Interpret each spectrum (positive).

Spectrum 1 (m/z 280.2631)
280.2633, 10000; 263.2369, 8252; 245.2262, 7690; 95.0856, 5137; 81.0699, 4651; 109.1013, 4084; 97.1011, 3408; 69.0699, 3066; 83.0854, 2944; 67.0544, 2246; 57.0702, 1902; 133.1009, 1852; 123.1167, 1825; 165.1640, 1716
Neutral losses: NH3 to 263.2369, H2O + NH3 to 245.2262. Probably FA 18:1;O amide, C18H35NO2, as [M+H-H2O]+. RT = 15.5 min

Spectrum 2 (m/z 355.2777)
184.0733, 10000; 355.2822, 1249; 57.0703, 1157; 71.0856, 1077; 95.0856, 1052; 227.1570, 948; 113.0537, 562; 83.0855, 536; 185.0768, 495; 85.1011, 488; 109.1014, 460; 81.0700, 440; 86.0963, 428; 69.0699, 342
By mass alone: 95.0856 C7H11+, 71.0856 C5H11+, 57.0703 C4H9+. Formula: undetermined. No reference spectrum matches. RT = 16.1 min

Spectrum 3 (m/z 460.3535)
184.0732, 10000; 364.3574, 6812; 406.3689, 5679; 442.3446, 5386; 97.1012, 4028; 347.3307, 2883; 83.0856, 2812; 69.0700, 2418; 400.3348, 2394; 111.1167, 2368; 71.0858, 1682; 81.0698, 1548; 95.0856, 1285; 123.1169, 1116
By mass alone: 97.1012 C7H13+, 83.0856 C6H11+, 69.0700 C5H9+. Formula candidates: C26H51ClNO3+ (97% of fragment height). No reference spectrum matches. RT = 16.3 min

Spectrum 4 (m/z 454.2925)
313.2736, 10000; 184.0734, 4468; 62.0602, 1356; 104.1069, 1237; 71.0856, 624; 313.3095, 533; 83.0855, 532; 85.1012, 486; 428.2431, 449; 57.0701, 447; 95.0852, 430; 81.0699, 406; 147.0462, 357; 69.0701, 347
Neutral losses: C2H8NO4P to 313.2736. Ion formula C21H45NO7P+; adduct and structure open. Class: Glycerophospholipids. A better scan would help confirm this. RT = 16.3 min

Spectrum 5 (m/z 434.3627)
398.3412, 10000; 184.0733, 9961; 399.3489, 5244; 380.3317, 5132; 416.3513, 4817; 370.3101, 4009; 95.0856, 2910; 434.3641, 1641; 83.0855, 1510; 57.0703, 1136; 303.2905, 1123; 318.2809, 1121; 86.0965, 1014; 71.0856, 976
Neutral losses: H2O to 416.3513, 2 H2O to 398.3412, 3 H2O to 380.3317. By mass alone: 95.0856 C7H11+, 83.0855 C6H11+, 57.0703 C4H9+. Formula: undetermined. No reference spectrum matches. RT = 17.3 min

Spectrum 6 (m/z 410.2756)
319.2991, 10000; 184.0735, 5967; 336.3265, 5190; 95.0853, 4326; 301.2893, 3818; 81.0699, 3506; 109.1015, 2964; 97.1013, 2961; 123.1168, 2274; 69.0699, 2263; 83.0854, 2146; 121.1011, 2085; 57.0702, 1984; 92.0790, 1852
By mass alone: 109.1015 C8H13+, 95.0853 C7H11+, 81.0699 C6H9+. Formula: undetermined. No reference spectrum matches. RT = 17.5 min

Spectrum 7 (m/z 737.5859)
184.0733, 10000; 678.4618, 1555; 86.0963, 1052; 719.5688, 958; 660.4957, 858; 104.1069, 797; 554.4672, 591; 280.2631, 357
By mass alone: 104.1069 C5H14NO+, 86.0963 C5H12N+. Formula: undetermined. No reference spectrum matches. RT = 17.6 min

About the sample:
Organism: Homo sapiens
Material: serum
Method: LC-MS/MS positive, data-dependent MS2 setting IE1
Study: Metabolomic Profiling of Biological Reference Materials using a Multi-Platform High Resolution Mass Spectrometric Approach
Tags: Metabolomics, Biofluid
